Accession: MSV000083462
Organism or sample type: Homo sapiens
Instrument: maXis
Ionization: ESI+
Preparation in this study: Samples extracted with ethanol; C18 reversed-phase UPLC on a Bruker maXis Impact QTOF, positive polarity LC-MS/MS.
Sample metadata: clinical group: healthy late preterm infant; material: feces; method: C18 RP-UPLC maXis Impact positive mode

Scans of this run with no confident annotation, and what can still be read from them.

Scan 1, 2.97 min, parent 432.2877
87.045=5 C4H7O2+, 89.062=97 C4H9O2+, 90.065=7, 133.088=100 C6H13O3+
134.090=8, 177.115=36 C8H17O4+, 221.142=5 C10H21O5+, 226.184=14 C13H24NO2+
249.070=6, 415.260=15 C18H39O10+
Which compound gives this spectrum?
Likely Nonaethylene glycol, OCCOCCOCCOCCOCCOCCOCCOCCOCCO (C18H38O10, [M+NH4]+). Likely class: Organooxygen compounds.
Candidates for C18H38O10 [M+NH4]+, with the chance of each: 0.86 Nonaethylene glycol, OCCOCCOCCOCCOCCOCCOCCOCCOCCO | 0.14 something else

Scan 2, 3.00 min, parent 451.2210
120.083=1 C8H10N+, 147.046=1 C9H7O2+, 165.056=3 C9H9O3+, 207.104=1 C12H15O3+
249.071=2, 265.145=1, 297.121=1 C15H18N2NaO3+, 393.215=24 C22H30N2NaO3+
394.219=5, 451.221=100 C24H32N2NaO5+ (precursor)
What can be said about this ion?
Best ion formula, uncertain: C24H32N2NaO5+.
Candidates for C24H32N2O5 [M+Na]+, with the chance of each: 0.10 Bedoradrine, CN(C)C(=O)COc1ccc2c(c1)CC(NCC(O)c1ccc(O)c(CCO)c1)CC2 | 0.90 something else

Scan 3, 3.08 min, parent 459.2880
87.045=7 C4H7O2+, 89.062=100 C4H9O2+, 131.073=5 C6H11O3+, 133.088=86 C6H13O3+
134.091=7, 137.063=7 C8H9O2+, 177.115=18 C8H17O4+
What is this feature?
Likely decaethylene glycol, OCCOCCOCCOCCOCCOCCOCCOCCOCCOCCO (C20H42O11, [M+H]+). Likely class: Organooxygen compounds.
Candidates for C20H42O11 [M+H]+, with the chance of each: 0.87 decaethylene glycol, OCCOCCOCCOCCOCCOCCOCCOCCOCCOCCO | 0.13 something else

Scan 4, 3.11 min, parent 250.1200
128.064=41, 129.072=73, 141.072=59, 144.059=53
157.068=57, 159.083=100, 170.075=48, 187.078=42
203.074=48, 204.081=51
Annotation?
Best ion formula, uncertain: C14H17O4+. The selected precursor is its M+1 isotope peak.

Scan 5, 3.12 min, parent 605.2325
167.073=3 C9H11O3+, 249.117=15 C14H17O4+, 250.120=4, 251.127=2
291.125=2, 337.112=2, 365.143=3, 445.194=3
495.165=4, 605.231=100 C28H38NaO13+ (precursor)
What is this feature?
[M+Na]+ of C28H38O13; probably Lyoniresinol 9'-glucoside, COc1cc(C2c3c(cc(OC)c(O)c3OC)CC(CO)C2COC2OC(CO)C(O)C(O)C2O)cc(OC)c1O or a near isomer.
Candidates for C28H38O13 [M+Na]+, with the chance of each: 0.45 Lyoniresinol 9'-glucoside, COc1cc(C2c3c(cc(OC)c(O)c3OC)CC(CO)C2COC2OC(CO)C(O)C(O)C2O)cc(OC)c1O | 0.12 Lyoniresinol 9-glucoside, COc1cc(C2c3c(cc(OC)c(O)c3OC)CC(COC3OC(CO)C(O)C(O)C3O)C2CO)cc(OC)c1O | 0.10 COc1cc(C2c3c(cc(OC)c(OC)c3O)CC(CO)C2COC2OC(CO)C(O)C(O)C2O)cc(OC)c1O | 0.07 COc1cc(C2c3cc(OC)c(OC4OC(CO)C(O)C(O)C4O)c(OC)c3CC(CO)C2CO)cc(OC)c1O | 0.07 COc1cc(C2c3cc(OC)c(O)c(OC)c3CC(CO)C2COC2OC(CO)C(O)C(O)C2O)cc(OC)c1O | 0.19 something else

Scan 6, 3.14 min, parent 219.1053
115.058=26, 128.063=23, 129.072=56 C10H9+, 131.089=22
141.072=64 C11H9+, 145.066=29 C10H9O+, 157.068=40, 158.076=55
174.071=100, 189.095=28
Best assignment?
Composition C13H15O3+; not identified further.

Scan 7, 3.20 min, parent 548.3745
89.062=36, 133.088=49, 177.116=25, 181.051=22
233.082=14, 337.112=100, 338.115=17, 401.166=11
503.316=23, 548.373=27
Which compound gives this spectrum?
Best ion formula, uncertain: C24H54NO12+. A better scan would help confirm this.

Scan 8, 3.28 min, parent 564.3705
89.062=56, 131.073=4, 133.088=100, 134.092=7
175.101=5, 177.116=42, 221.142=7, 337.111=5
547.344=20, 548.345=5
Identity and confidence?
Mass differences fit NH3 to 547.344. Low-mass fragments fit 89.062 C4H9O2+. Often a marker: 89.062 (polyethylene glycol unit); isomers are possible. Ranked ion formulas (unconfirmed): C30H50N3O7+ (score 0.18, explains 93%).
